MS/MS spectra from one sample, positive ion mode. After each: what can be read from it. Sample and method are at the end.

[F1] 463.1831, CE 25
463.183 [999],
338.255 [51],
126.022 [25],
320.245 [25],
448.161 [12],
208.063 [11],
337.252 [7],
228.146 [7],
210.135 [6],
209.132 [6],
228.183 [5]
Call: Composition C24H28N2NaO6+; not identified further. This ion alone may not settle the call. Observed at 1.0 min.

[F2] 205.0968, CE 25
188.070 [999] "C11H10NO2+",
146.060 [328] "C9H8NO+",
144.080 [51] "C10H10N+",
159.091 [47] "C10H11N2+ tryptophan immonium",
205.097 [21] "C11H13N2O2+ (precursor)"
Call: [M+H]+ of C11H12N2O2, probably Tryptophan, NC(Cc1c[nH]c2ccccc12)C(=O)O. Likely class: Indoles and derivatives. Estimated probability 0.83. Observed at 1.0 min.
Ranked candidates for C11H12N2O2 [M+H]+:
  Tryptophan, NC(Cc1c[nH]c2ccccc12)C(=O)O 0.83
  not listed 0.17

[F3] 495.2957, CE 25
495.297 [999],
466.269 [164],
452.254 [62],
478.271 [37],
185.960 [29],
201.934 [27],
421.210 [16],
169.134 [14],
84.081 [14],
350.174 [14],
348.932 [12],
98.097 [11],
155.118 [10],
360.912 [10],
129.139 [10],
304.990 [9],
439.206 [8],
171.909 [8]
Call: Neutral losses: NH3 to 478.271. Ranked ion formulas (unconfirmed): C28H39N4O4+, score 0.73. If C28H39N4O4+: main product ions: 478.271 C28H36N3O4+, 466.269 C27H36N3O4+, 452.254 C26H34N3O4+, 169.134 C9H17N2O+, 155.118 C8H15N2O+, 129.139 C7H17N2+, 98.097 C6H12N+, 84.081 C5H10N+. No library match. Observed at 1.0 min.

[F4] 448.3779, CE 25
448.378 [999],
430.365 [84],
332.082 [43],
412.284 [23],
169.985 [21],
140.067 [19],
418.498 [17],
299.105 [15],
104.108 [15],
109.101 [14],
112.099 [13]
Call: Ion formula probably C28H50NO3+. Observed at 1.0 min.

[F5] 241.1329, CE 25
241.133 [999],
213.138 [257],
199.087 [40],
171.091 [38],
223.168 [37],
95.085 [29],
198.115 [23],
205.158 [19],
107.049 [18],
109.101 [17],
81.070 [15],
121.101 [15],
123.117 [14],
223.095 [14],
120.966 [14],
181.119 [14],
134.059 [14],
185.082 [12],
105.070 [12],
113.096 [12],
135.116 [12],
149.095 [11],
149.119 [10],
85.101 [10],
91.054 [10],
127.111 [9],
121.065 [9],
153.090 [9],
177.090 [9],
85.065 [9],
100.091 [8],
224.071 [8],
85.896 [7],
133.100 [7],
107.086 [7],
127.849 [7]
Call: Neutral losses: CO to 213.138, C3H6 to 199.087. Ranked ion formulas (unconfirmed): C15H17N2O+, score 0.82. Top candidate: [M+H]+ of C15H16N2O. If C15H17N2O+: fragments: 213.138 C14H17N2+, 199.087 C12H11N2O+, 171.091 C11H11N2+, 134.059 C8H8NO+, 121.101 C9H13+, 113.096 C7H13O+, 109.101 C8H13+, 107.049 C7H7O+, 105.070 C8H9+, 95.085 C7H11+, 81.070 C6H9+. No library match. Observed at 1.1 min.

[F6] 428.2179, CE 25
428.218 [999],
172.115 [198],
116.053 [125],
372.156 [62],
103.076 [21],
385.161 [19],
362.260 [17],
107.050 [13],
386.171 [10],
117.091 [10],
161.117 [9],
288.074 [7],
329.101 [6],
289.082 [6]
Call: Neutral losses: C4H8 to 372.156. Small ions: 107.050 C7H7O+, 103.076 C5H11O2+. No confident formula. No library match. Observed at 1.1 min.

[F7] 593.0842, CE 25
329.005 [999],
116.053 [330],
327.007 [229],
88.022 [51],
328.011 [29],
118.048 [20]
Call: Ranked ion formulas (unconfirmed): C28H21N2O11S+, score 0.16. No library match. Observed at 1.2 min.

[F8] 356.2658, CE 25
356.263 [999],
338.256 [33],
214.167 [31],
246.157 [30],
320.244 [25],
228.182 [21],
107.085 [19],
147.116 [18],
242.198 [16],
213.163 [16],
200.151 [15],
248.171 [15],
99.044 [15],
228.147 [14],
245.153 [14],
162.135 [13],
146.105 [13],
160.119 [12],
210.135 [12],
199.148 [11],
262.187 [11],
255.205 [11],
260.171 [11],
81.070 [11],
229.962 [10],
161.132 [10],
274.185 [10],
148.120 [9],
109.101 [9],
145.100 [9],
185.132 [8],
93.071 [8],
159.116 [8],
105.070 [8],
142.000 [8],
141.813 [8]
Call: Neutral losses: H2O to 338.256. Small ions: 109.101 C8H13+, 107.085 C8H11+, 105.070 C8H9+, 99.044 C5H7O2+, 93.071 C7H9+, 81.070 C6H9+. No confident formula. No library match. The spectrum may be mixed. Observed at 1.2 min.

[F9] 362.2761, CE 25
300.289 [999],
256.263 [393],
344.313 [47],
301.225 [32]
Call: Ion formula probably C23H37O3+. The selected precursor is its M+1 isotope peak. The spectrum may be mixed. Observed at 1.4 min.

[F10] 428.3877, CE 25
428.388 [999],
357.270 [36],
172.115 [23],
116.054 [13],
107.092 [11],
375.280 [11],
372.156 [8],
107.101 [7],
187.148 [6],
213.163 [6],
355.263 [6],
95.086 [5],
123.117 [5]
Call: Small ions: 123.117 C9H15+, 95.086 C7H11+. No confident formula. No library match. Observed at 1.4 min.

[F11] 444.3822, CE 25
444.387 [999] "C29H50NO2+ (precursor)",
426.373 [835] "C29H48NO+",
119.086 [111] "C9H11+",
408.326 [37],
227.020 [28],
301.220 [22],
135.080 [22],
111.092 [17]
Call: Ion formula probably C29H50NO2+. Estimated probability 0.59. Observed at 1.4 min.

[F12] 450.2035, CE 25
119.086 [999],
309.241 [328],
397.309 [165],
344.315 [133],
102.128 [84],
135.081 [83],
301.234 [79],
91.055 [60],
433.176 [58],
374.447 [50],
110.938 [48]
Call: Small ions: 135.081 C9H11O+, 119.086 C9H11+, 102.128 C6H16N+, 91.055 C7H7+. No confident formula. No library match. Observed at 1.4 min.

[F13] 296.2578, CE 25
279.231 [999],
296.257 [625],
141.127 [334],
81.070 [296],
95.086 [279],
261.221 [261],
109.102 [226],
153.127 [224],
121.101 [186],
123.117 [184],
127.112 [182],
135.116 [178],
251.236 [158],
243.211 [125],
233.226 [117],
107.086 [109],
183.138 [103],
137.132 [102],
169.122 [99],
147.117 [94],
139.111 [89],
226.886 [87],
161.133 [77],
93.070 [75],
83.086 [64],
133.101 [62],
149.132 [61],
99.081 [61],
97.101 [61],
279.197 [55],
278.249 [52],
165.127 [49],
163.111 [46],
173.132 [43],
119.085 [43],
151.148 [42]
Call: Neutral losses: H2O + NH3 to 261.221, CH3NO to 251.236. Small ions: 149.132 C11H17+, 137.132 C10H17+, 135.116 C10H15+, 123.117 C9H15+, 121.101 C9H13+, 109.102 C8H13+, 107.086 C8H11+, 99.081 C6H11O+, 97.101 C7H13+, 95.086 C7H11+, 93.070 C7H9+, 83.086 C6H11+, 81.070 C6H9+. No confident formula. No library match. Observed at 1.5 min.

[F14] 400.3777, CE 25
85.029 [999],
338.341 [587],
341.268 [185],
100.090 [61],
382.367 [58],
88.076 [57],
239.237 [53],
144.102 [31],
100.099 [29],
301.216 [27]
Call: Small ions: 88.076 C4H10NO+, 85.029 C4H5O2+. No confident formula. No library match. Observed at 1.9 min.

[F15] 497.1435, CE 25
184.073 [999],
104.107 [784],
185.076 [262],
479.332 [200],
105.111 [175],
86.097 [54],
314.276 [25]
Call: Small ions: 104.107 C5H14NO+, 86.097 C5H12N+. Commonly read as 104.107 (choline), though other structures fit. No confident formula. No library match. The spectrum may be mixed. Observed at 2.0 min.

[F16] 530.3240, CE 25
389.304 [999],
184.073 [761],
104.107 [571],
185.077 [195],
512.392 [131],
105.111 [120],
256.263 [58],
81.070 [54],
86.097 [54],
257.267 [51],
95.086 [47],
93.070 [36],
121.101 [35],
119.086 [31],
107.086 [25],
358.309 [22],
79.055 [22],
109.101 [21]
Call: Composition C27H49NO7P+; not identified further. Observed at 2.0 min.

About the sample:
Sample origin: Mus musculus
Instrument: Thermo Q Exactive Plus Orbitrap
Study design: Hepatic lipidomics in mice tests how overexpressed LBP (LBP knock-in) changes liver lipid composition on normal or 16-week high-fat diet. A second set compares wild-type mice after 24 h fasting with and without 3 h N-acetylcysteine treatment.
Material: liver
Time: 3 h NAC
Method: positive mode, reversed phase C18
Treatment: 24 h fasting then N-acetylcysteine
Genotype: wild type
Project: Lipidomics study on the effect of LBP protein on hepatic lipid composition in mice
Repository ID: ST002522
